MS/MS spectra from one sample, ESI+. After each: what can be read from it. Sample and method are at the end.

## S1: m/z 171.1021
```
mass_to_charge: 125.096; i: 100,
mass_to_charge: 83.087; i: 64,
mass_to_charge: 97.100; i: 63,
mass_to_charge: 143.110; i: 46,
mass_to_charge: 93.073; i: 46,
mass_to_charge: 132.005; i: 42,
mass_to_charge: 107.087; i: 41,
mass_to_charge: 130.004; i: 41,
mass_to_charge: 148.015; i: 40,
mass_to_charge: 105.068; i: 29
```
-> Tentative composition C9H15O3+. tR 194 s.

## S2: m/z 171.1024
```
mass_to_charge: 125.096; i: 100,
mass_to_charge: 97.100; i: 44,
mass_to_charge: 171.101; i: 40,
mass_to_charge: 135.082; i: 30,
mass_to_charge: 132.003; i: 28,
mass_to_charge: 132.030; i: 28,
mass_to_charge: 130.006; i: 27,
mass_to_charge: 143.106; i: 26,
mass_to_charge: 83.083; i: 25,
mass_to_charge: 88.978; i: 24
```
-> Likely formula C9H14O3 ([M+H]+, ion C9H15O3+). tR 191 s.

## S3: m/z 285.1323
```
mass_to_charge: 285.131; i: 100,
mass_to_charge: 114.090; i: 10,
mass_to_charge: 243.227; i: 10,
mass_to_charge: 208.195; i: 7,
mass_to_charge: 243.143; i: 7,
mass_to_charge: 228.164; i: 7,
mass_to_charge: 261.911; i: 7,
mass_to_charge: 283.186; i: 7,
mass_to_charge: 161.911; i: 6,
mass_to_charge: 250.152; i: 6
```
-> Tentative composition C12H22NaO6+. Another ion of the same compound would help confirm this. tR 188 s.

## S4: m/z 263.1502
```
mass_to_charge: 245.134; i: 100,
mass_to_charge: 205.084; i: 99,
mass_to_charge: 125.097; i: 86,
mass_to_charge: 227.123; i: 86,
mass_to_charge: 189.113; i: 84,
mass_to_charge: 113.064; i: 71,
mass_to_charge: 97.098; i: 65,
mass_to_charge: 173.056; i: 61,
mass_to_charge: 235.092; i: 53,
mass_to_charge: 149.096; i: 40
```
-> Tentative composition C12H23O6+. Some main peaks are unassigned, so the spectrum may be mixed. tR 188 s.

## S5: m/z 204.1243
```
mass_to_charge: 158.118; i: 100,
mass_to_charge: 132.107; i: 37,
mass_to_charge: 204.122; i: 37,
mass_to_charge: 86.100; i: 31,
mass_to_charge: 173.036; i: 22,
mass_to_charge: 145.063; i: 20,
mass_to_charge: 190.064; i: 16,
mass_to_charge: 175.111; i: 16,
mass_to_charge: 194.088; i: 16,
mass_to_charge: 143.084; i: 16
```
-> Ion formula C9H18NO4+; adduct and structure open. tR 163 s.

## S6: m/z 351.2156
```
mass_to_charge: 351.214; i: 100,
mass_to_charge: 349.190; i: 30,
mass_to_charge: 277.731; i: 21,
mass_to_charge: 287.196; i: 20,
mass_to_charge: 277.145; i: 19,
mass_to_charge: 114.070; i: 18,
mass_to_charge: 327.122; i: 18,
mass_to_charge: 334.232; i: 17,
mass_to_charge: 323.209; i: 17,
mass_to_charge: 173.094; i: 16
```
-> Neutral losses: CH2O2 + H2O to 287.196. No formula scored well. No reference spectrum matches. tR 231 s.

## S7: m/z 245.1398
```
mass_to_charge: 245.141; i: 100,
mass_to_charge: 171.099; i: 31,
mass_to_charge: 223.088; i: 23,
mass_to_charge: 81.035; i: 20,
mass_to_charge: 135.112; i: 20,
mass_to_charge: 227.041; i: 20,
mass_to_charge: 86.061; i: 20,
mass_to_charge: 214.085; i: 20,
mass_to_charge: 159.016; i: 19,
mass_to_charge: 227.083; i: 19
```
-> Small ions: 86.061 C4H8NO+. No formula scored well. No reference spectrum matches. tR 187 s.

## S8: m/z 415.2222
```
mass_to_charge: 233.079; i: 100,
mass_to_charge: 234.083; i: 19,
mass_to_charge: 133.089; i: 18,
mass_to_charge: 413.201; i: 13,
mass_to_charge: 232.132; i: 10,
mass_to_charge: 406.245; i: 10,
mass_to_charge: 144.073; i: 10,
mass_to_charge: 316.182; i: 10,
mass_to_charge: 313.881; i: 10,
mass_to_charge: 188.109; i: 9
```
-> No formula scored well. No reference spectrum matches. tR 202 s.

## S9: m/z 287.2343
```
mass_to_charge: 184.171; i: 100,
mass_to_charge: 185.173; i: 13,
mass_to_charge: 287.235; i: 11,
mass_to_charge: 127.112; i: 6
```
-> Small ions: 127.112 C8H15O+. Candidate ion formulas, none certain: C15H31N2O3+ (34% of fragment height). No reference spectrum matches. tR 199 s.

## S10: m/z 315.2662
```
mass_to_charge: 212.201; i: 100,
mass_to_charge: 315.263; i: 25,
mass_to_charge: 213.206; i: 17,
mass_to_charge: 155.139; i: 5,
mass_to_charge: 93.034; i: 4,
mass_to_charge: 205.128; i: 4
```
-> Ion formula C17H35N2O3+; adduct and structure open. A better scan would help confirm this. Confidence 0.95. tR 242 s.
Peaks:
- 93.034 C6H5O+
- 212.201 C13H26NO+ (loss of C4H9NO2)
- 315.263 C17H35N2O3+ (precursor)
Candidates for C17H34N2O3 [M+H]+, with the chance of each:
- 2-[3-(decanoylamino)propyl-dimethylazaniumyl]acetate, CCCCCCCCCC(=O)NCCC[N+](C)(C)CC(=O)[O-] 0.47
- not listed 0.53

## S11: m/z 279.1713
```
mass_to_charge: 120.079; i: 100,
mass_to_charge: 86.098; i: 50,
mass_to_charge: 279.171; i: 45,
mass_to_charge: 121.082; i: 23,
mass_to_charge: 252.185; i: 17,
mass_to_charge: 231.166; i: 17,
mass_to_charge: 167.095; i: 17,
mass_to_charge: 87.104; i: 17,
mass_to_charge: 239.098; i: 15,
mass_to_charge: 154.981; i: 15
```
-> Tentative composition C15H23N2O3+. Some main peaks are unassigned, so the spectrum may be mixed. tR 164 s.

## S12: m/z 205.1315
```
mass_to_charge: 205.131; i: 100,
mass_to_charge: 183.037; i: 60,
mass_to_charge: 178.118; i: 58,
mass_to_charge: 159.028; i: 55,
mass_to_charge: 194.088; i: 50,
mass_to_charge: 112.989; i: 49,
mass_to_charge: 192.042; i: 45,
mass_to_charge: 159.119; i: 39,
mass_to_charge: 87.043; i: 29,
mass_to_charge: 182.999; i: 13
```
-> Neutral losses: HCN to 178.118. No formula scored well. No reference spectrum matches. tR 248 s.

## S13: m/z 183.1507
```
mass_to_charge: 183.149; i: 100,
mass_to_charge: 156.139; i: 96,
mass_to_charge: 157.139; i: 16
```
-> Likely formula C10H18N2O ([M+H]+, ion C10H19N2O+). A better scan would help confirm this. Confidence 0.91. tR 202 s.
Peaks:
- 156.139 C9H18NO+ (loss of HCN)
- 183.149 C10H19N2O+ (precursor)

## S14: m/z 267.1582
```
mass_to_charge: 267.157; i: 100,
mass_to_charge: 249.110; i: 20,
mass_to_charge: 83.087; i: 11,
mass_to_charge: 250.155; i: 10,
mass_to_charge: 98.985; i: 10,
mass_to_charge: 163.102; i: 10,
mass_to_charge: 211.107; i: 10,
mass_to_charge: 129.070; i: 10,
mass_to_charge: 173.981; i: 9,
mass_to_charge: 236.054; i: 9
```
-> Tentative composition C13H24NaO4+. A better scan would help confirm this. tR 181 s.

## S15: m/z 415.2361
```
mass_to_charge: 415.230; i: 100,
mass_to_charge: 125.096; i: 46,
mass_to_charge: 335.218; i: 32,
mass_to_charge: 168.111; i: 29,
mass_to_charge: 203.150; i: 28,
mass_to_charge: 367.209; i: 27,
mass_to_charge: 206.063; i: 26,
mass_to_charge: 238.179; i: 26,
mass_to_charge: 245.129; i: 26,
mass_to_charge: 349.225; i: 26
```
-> Tentative composition C21H35O8+. Another ion of the same compound would help confirm this. Some main peaks are unassigned, so the spectrum may be mixed. tR 261 s.

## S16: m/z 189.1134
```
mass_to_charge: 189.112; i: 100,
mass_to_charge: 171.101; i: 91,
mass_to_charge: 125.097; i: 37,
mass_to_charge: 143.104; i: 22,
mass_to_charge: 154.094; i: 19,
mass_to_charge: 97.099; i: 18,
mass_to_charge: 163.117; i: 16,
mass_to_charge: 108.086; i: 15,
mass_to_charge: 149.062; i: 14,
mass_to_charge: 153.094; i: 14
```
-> Likely formula C9H16O4 ([M+H]+, ion C9H17O4+). tR 195 s.

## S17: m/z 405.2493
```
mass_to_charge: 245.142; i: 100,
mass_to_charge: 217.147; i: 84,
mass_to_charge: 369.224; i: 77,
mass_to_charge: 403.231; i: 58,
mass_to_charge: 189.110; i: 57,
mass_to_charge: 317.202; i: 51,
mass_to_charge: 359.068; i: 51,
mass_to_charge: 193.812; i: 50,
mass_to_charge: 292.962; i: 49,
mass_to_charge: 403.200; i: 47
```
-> Tentative composition C21H35F2O5+. A better scan would help confirm this. Some main peaks are unassigned, so the spectrum may be mixed. tR 257 s.

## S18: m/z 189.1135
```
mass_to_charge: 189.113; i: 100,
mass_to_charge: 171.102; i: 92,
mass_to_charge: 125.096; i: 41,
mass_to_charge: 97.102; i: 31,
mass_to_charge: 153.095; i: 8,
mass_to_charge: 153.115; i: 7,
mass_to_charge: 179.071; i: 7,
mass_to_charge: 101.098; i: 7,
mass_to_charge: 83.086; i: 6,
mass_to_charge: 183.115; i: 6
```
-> [M+H]+ of C9H16O4; best candidate, uncertain: Azelaic acid, O=C(O)CCCCCCCC(=O)O. Likely class: Fatty Acyls. Confidence 0.66. tR 192 s.
Peaks:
- 83.086 C6H11+ (loss of C3H6O4)
- 97.102 C7H13+ (loss of C2H4O4)
- 125.096 C8H13O+ (loss of CH2O2 + H2O)
- 171.102 C9H15O3+ (loss of H2O)
- 189.113 C9H17O4+ (precursor)
Candidates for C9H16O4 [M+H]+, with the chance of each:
- Azelaic acid, O=C(O)CCCCCCCC(=O)O 0.66
- not listed 0.34

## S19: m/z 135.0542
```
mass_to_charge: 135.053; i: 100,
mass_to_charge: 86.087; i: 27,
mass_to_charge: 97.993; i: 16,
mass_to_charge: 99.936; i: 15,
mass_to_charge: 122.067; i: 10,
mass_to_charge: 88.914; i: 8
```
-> Tentative composition C5H8N2NaO+. Another ion of the same compound would help confirm this. tR 231 s.

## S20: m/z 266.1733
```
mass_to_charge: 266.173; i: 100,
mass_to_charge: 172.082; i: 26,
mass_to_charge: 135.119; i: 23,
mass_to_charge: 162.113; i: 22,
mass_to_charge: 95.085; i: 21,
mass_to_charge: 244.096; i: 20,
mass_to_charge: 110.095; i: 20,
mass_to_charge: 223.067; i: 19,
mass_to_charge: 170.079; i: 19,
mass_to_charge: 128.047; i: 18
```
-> Tentative composition C13H25NNaO3+. Another ion of the same compound would help confirm this. tR 250 s.

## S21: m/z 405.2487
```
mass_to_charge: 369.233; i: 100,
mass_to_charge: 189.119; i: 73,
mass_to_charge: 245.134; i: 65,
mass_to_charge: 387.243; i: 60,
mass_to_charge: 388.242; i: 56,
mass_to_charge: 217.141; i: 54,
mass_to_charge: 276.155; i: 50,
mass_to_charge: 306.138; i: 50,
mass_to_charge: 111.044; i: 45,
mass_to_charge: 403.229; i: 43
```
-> Tentative composition C21H35F2O5+. A better scan would help confirm this. Some main peaks are unassigned, so the spectrum may be mixed. tR 255 s.

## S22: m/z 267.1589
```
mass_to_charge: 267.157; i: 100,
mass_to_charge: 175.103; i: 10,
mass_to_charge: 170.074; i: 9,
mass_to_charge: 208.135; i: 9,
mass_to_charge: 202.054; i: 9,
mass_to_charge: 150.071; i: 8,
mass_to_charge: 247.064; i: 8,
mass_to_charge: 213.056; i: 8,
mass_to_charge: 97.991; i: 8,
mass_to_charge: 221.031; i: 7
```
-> Tentative composition C13H24NaO4+. A better scan would help confirm this. tR 182 s.

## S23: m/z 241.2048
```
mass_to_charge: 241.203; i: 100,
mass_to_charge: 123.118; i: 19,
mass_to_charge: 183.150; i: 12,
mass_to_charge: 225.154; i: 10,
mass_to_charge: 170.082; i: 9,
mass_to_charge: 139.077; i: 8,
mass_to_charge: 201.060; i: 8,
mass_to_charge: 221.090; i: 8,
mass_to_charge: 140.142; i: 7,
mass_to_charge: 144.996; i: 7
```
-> No formula scored well. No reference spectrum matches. tR 213 s.

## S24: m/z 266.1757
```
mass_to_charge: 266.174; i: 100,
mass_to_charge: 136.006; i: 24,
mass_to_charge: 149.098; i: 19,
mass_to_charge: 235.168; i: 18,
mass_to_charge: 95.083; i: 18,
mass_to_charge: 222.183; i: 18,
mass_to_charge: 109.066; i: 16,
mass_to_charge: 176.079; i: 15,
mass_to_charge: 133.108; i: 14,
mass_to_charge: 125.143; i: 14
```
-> Ion formula C13H25NNaO3+; adduct and structure open. Another ion of the same compound would help confirm this. tR 253 s.

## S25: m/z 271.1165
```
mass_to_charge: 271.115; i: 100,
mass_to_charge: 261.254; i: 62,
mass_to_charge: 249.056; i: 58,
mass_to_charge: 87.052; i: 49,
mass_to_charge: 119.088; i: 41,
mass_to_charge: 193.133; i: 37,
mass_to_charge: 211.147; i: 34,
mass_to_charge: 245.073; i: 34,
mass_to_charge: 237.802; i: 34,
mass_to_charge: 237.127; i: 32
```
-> Neutral losses: H2S to 237.127. No formula scored well. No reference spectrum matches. tR 166 s.

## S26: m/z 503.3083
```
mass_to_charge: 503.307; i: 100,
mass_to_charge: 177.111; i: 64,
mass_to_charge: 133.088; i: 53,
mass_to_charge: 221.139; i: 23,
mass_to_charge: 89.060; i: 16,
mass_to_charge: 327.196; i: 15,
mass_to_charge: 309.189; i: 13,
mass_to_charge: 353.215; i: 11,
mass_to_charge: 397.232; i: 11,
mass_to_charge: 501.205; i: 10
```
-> Likely undecaethylene glycol, OCCOCCOCCOCCOCCOCCOCCOCCOCCOCCOCCO (C22H46O12, [M+H]+). tR 172 s.

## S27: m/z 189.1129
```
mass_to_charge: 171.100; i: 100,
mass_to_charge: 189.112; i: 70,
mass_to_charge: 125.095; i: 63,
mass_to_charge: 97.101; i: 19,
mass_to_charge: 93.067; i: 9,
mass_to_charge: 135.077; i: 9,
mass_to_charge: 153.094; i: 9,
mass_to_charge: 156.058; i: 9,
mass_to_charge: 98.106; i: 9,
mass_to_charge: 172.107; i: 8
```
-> [M+H]+ of C9H16O4; best candidate, uncertain: Azelaic acid, O=C(O)CCCCCCCC(=O)O. Likely class: Fatty Acyls. Confidence 0.66. tR 191 s.
Peaks:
- 97.101 C7H13+ (loss of C2H4O4)
- 125.095 C8H13O+ (loss of CH2O2 + H2O)
- 171.100 C9H15O3+ (loss of H2O)
- 189.112 C9H17O4+ (precursor)
Candidates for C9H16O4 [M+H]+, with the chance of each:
- Azelaic acid, O=C(O)CCCCCCCC(=O)O 0.66
- not listed 0.34

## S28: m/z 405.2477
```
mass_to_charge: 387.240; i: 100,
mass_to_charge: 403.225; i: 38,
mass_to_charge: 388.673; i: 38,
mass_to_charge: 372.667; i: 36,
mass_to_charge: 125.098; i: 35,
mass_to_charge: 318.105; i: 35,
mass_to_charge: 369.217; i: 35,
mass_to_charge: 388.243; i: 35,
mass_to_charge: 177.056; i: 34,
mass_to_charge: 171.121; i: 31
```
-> Likely formula C21H34F2O5 ([M+H]+, ion C21H35F2O5+). Some main peaks are unassigned, so the spectrum may be mixed. tR 254 s.

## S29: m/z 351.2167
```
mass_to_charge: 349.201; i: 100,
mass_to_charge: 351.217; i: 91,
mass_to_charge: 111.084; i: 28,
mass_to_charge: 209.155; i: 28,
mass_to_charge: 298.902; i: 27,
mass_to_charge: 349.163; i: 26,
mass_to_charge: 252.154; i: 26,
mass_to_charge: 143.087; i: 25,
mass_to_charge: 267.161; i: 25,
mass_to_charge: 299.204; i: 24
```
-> No formula scored well. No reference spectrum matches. tR 230 s.

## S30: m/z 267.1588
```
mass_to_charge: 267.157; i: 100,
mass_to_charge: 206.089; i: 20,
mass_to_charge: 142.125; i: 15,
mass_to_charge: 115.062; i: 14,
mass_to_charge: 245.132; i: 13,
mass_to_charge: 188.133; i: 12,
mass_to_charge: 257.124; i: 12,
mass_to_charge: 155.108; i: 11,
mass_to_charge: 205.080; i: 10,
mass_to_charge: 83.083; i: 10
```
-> Tentative composition C13H24NaO4+. A better scan would help confirm this. tR 188 s.

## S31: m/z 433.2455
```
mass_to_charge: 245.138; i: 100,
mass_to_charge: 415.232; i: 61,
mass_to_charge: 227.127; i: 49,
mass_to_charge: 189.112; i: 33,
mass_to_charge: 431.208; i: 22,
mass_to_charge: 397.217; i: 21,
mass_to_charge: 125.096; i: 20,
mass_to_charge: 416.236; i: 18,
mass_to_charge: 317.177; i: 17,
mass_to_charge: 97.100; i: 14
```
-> Tentative composition C21H37O9+. tR 262 s.
Peaks:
- 97.100 C7H13+
- 125.096 C8H13O+
- 189.112 C9H17O4+
- 227.127 C12H19O4+
- 245.138 C12H21O5+ (loss of C9H16O4)
- 317.177 C19H25O4+ (loss of C2H12O5)
- 415.232 C21H35O8+ (loss of H2O)

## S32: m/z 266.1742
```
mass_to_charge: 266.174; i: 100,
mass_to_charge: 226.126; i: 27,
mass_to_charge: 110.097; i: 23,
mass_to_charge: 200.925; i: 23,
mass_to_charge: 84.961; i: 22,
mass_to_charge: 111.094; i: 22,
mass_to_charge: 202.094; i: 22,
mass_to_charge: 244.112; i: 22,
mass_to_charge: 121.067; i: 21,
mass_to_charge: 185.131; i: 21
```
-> Tentative composition C13H25NNaO3+. Another ion of the same compound would help confirm this. Some main peaks are unassigned, so the spectrum may be mixed. tR 248 s.

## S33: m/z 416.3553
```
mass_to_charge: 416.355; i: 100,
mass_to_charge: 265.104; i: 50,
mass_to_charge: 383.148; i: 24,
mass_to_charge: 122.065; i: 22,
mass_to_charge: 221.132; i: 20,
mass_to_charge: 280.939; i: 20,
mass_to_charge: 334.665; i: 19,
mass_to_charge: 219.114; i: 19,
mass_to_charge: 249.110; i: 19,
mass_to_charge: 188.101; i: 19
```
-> Tentative composition C27H46NO2+. Some main peaks are unassigned, so the spectrum may be mixed. tR 222 s.

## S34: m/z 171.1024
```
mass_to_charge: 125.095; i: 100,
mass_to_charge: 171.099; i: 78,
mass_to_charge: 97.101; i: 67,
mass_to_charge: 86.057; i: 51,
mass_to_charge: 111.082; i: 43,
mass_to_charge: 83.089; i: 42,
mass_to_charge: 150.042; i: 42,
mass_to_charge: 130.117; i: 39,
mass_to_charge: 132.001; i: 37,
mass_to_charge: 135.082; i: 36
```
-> Possibly a dimer of the ion at 86.057. Neutral losses: CH2O2 to 125.095, C2H2O3 to 97.101. Small ions: 97.101 C7H13+. No formula scored well. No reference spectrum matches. tR 195 s.

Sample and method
Sample origin: Homo sapiens
Mass spectrometer: maXis
Method: C18 reverse phase, ESI positive, maXis
Extract: ethanol-water (1:1)
Clinical group: healthy
Material: hand skin swab
Study: Trace detection of skin molecules on objects Volunteers 1-11 MS/MS Data
